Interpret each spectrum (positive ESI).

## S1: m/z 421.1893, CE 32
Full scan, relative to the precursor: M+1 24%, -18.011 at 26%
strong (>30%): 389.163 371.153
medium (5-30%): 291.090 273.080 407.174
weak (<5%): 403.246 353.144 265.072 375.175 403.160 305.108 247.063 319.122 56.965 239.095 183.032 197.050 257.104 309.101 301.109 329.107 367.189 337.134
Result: Mass differences fit CH4O to 389.163. Formula candidates: C21H30N2O5P+ (72% of fragment height). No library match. Retention 626 s.

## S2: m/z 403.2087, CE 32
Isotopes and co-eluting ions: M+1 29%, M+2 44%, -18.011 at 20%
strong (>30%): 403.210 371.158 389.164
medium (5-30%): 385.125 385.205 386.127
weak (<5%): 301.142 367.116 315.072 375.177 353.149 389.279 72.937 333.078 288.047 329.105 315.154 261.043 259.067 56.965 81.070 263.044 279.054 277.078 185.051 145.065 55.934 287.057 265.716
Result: Tentative composition C21H32NaO6+. This ion alone may not settle the call. Retention 626 s.

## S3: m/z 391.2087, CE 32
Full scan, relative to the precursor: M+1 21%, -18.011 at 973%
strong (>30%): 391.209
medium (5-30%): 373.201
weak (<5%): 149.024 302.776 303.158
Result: Ion formula C20H32NaO6+; adduct and structure open. A better scan would help confirm this. Retention 627 s.

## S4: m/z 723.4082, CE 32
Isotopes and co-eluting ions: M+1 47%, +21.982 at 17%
strong (>30%): 373.198 [C20H30NaO5+]
weak (<5%): 355.183 86.096 101.133 110.072 381.166 581.230 172.805
Result: Tentative composition C40H60NaO10+. (p = 0.65). Retention 627 s.

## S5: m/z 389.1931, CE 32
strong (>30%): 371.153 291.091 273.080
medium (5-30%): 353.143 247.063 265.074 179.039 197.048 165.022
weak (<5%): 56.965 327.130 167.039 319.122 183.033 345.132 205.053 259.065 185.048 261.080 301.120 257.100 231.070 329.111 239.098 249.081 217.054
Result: Tentative composition C20H30NaO6+. This ion alone may not settle the call. The spectrum may be mixed. Retention 627 s.

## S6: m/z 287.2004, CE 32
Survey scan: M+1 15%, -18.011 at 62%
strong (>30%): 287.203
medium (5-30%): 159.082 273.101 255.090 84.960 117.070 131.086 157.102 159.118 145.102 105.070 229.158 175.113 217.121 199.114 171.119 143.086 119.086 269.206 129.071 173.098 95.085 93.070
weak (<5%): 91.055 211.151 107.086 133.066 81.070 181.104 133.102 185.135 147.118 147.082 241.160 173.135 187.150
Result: Small ions: 157.102 C12H13+, 143.086 C11H11+, 131.086 C10H11+, 119.086 C9H11+, 117.070 C9H9+, 105.070 C8H9+, 95.085 C7H11+, 93.070 C7H9+, 91.055 C7H7+, 81.070 C6H9+. Often a marker: 91.055 (benzyl or tropylium); isomers are possible. No formula scored well. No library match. Retention 628 s.

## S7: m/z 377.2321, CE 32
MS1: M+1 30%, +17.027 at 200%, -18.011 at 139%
strong (>30%): 341.214 359.218 323.197 131.086 [C10H11+] 143.086 [C11H11+] 129.070 [C10H9+] 305.189 [C22H25O+] 81.070 [C6H9+] 91.054 [C7H7+] 171.116 [C13H15+] 145.102 287.194 157.102 [C12H13+] 105.070 [C8H9+] 93.070 [C7H9+] 117.070 [C9H9+]
medium (5-30%): 155.086 [C12H11+] 169.101 [C13H13+] 95.086 [C7H11+] 79.054 [C6H7+] 119.085 [C9H11+] 297.184 185.131 159.118 183.117 [C14H15+] 107.087 187.115 195.116 [C15H15+] 315.195 [C20H27O3+] 133.101 [C10H13+] 375.174 243.137 [C16H19O2+] 359.149 181.100 67.982
Result: Ion formula C22H33O5+; adduct and structure open. (p = 0.96). Retention 628 s.

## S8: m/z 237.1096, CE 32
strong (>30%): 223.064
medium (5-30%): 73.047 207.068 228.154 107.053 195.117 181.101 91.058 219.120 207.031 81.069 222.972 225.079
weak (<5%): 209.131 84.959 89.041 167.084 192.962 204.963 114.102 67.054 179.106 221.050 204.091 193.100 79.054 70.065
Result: Likely siloxane background ion. (p = 0.95) The spectrum may be mixed. Retention 628 s.

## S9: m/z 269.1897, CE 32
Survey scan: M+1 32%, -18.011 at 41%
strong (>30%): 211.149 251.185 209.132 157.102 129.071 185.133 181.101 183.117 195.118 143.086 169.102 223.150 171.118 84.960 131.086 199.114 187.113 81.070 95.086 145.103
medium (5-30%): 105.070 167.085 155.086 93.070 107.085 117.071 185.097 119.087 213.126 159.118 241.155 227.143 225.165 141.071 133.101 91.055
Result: Mass differences fit C3H6 to 227.143. Small ions: 143.086 C11H11+, 133.101 C10H13+, 131.086 C10H11+, 107.085 C8H11+, 105.070 C8H9+, 93.070 C7H9+, 91.055 C7H7+, 81.070 C6H9+. Often a marker: 91.055 (benzyl or tropylium); isomers are possible. No formula scored well. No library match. Retention 628 s.

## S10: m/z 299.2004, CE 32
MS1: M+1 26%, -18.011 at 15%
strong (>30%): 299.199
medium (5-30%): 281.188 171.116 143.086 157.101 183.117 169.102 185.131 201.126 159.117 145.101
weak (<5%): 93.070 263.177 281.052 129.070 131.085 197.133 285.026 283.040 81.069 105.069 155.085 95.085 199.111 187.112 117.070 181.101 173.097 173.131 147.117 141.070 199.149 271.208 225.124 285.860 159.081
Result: Small ions: 171.116 C13H15+, 159.117 C12H15+, 157.101 C12H13+, 155.085 C12H11+, 147.117 C11H15+, 145.101 C11H13+, 143.086 C11H11+, 141.070 C11H9+, 129.070 C10H9+, 117.070 C9H9+, 105.069 C8H9+, 95.085 C7H11+, 93.070 C7H9+. No formula scored well. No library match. Retention 628 s.

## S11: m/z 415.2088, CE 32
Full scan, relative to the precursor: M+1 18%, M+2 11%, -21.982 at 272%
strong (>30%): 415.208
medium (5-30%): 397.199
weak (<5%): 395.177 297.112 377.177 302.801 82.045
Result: Tentative composition C22H32NaO6+. A better scan would help confirm this. Retention 628 s.

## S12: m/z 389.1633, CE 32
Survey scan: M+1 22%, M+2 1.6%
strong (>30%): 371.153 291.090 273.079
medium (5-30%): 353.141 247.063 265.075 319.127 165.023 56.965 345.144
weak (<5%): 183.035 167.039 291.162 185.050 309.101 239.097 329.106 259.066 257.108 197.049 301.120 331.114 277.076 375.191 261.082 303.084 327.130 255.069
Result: Likely metal adduct ion. (p = 0.53). Retention 629 s.

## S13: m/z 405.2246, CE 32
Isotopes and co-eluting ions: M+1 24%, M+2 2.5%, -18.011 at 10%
strong (>30%): 405.227 [C21H34NaO6+ precursor] 373.198 [C20H30NaO5+]
medium (5-30%): 387.127 303.156 [C16H24NaO4+] 387.218
weak (<5%): 335.099 289.052 369.119 317.087 307.061 353.107 263.043 72.937 373.308 373.083 281.048 355.183 361.110 391.179 55.935
Result: C21H34NaO6+; most likely C21H34O6 as [M+Na]+. No structure assigned. (p = 0.74). Retention 629 s.

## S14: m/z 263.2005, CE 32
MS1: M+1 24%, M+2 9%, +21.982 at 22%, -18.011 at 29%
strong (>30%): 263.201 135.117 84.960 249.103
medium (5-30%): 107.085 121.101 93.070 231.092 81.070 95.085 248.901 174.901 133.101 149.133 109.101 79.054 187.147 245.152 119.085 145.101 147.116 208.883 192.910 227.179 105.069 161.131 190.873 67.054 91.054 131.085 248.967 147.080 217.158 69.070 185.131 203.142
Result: Mass differences fit 2 H2O to 227.179, C2H6O to 217.158. Small ions: 149.133 C11H17+, 147.116 C11H15+, 145.101 C11H13+, 135.117 C10H15+, 133.101 C10H13+, 131.085 C10H11+, 121.101 C9H13+, 119.085 C9H11+, 109.101 C8H13+, 107.085 C8H11+, 95.085 C7H11+, 93.070 C7H9+, 91.054 C7H7+, 81.070 C6H9+, 79.054 C6H7+, 69.070 C5H9+, 67.054 C5H7+. Often a marker: 91.054 (benzyl or tropylium); isomers are possible. No formula scored well. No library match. Retention 630 s.

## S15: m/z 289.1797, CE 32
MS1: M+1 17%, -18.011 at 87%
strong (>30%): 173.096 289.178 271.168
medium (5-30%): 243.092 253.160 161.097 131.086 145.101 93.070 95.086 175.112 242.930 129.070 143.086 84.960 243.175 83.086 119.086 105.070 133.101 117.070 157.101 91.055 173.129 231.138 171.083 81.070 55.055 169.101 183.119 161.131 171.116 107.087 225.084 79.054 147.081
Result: Mass differences fit 2 H2O to 253.160, CH2O2 to 243.175. Small ions: 169.101 C13H13+, 157.101 C12H13+, 145.101 C11H13+, 133.101 C10H13+, 131.086 C10H11+, 129.070 C10H9+, 119.086 C9H11+, 117.070 C9H9+, 105.070 C8H9+, 95.086 C7H11+, 93.070 C7H9+, 83.086 C6H11+, 81.070 C6H9+, 79.054 C6H7+. No formula scored well. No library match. Retention 630 s.

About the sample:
Sample origin: Homo sapiens
Acquired on: Thermo Q Exactive HF-X Orbitrap
Clinical group: normal semen quality
Material: seminal plasma
Birth outcome: Not-live birth
Sample: chromatography: Reversed phase; Acquity UPLC HSS T3 C18 (100 x 2.1mm, 1.8um); seminal quality: NSQ
Project: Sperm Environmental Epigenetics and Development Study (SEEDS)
